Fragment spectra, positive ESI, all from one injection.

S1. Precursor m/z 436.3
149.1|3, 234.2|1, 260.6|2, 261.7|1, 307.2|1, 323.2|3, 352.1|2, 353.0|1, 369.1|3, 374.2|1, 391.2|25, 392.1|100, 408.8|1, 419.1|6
Tentative composition C26H46NO4+. The call may need more than this one scan. Eluted at 5.1 min. CE 35.

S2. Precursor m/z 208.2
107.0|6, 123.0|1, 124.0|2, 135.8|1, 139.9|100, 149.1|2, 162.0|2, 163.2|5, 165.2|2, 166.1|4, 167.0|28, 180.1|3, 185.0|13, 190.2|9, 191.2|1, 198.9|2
Tentative composition C10H26NO3+. The call may need more than this one scan. Eluted at 5.3 min. CE 35.

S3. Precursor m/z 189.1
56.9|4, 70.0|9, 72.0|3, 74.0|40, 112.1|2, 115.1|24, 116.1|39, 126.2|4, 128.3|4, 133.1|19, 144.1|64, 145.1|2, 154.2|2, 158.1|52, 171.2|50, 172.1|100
Tentative composition C7H17N4O2+. The call may need more than this one scan. Eluted at 6.2 min. CE 35.

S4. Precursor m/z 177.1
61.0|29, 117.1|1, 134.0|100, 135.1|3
Tentative composition C4H9N4O4+. The call may need more than this one scan. Eluted at 6.5 min. CE 35.

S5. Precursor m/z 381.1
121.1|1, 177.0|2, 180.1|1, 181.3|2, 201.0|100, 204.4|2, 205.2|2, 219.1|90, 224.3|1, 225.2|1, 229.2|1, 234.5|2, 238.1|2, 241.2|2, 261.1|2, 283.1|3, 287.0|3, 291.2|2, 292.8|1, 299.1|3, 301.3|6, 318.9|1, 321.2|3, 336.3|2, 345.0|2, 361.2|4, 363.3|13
Tentative composition C15H18NaO10+. The call may need more than this one scan. Eluted at 6.9 min. CE 35.

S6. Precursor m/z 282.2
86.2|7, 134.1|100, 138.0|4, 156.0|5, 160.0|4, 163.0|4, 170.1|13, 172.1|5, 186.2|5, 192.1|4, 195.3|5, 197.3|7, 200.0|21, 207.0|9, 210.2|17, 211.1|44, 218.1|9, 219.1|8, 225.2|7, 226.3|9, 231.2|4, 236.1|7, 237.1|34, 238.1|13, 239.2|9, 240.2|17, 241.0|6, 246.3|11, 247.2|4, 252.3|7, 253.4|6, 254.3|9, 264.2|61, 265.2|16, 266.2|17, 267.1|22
Tentative composition C11H24NO7+. The call may need more than this one scan. Eluted at 8.2 min. CE 35.

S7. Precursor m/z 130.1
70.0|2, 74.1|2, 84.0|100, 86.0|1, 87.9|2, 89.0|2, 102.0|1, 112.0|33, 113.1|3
Tentative composition C6H12NO2+. The call may need more than this one scan. Eluted at 8.9 min. CE 35.

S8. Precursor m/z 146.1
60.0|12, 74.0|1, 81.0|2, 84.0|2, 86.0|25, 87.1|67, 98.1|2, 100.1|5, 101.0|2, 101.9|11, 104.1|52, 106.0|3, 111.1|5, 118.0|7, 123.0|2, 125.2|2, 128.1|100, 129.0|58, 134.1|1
Tentative composition C5H12N3O2+. The call may need more than this one scan. Eluted at 9.0 min. CE 35.

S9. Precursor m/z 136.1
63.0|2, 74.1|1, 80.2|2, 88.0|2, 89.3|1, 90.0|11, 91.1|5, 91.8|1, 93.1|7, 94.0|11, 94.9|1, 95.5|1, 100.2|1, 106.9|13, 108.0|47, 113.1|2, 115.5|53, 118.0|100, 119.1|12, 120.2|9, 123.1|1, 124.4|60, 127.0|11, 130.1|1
Tentative composition C5H6N5+. The call may need more than this one scan. Eluted at 9.1 min. CE 35.

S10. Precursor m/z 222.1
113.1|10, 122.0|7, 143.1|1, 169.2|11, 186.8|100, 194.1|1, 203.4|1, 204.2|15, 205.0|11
Tentative composition C7H12NO7+. The call may need more than this one scan. Eluted at 9.4 min. CE 35.

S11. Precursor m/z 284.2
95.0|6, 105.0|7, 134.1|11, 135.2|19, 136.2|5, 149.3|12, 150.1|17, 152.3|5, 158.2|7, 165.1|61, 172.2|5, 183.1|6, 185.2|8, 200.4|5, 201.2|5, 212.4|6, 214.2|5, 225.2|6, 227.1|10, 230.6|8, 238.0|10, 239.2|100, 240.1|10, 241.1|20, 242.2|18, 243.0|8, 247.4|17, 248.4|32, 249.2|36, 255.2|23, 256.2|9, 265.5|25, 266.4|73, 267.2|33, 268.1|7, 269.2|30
Tentative composition C11H26NO7+. The call may need more than this one scan. Eluted at 9.5 min. CE 35.

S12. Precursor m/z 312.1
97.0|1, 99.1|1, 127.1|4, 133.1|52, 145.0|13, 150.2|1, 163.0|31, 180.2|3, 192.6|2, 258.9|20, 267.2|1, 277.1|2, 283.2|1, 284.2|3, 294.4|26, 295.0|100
Tentative composition C12H18N5O5+. The call may need more than this one scan. Eluted at 9.5 min. CE 35.

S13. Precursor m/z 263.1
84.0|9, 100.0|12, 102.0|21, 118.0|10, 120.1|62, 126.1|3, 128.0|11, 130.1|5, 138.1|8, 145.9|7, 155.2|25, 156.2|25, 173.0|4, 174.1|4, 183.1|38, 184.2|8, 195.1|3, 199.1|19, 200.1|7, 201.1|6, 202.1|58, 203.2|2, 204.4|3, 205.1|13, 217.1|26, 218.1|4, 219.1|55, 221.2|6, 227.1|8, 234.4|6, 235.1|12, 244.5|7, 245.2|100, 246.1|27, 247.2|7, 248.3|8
Tentative composition C10H16FN2O3S+. The call may need more than this one scan. Eluted at 10.2 min. CE 35.

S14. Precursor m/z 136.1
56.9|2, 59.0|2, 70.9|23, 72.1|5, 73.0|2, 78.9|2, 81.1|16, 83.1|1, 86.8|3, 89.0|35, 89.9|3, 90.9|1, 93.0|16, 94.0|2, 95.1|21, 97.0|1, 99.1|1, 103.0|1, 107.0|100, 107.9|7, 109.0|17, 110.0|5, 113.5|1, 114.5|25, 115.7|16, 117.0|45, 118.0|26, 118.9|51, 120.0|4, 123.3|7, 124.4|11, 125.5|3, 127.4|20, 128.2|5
Tentative composition C5H6N5+. The call may need more than this one scan. Eluted at 10.3 min. CE 35.

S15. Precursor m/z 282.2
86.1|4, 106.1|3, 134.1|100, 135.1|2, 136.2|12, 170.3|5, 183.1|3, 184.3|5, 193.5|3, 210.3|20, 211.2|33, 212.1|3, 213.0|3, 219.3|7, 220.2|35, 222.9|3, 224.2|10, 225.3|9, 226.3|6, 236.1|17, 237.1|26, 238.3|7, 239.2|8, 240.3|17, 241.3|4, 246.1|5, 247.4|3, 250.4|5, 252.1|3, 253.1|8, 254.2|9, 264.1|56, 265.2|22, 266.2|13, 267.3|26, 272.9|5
Tentative composition C11H24NO7+. The call may need more than this one scan. Eluted at 10.4 min. CE 35.

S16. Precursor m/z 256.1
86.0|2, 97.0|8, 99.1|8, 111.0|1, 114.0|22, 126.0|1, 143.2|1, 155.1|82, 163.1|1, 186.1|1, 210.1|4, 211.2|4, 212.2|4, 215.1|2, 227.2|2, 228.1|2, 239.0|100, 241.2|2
Tentative composition C9H22NO7+. The call may need more than this one scan. Eluted at 11.3 min. CE 35.

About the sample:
Listed for the study as a whole: Medicago truncatula, blank sample
Instrument: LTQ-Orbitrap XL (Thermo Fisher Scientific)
Sample metadata: tissue: shoot; organism: Medicago truncatula; treatment: Unlabeled
Project: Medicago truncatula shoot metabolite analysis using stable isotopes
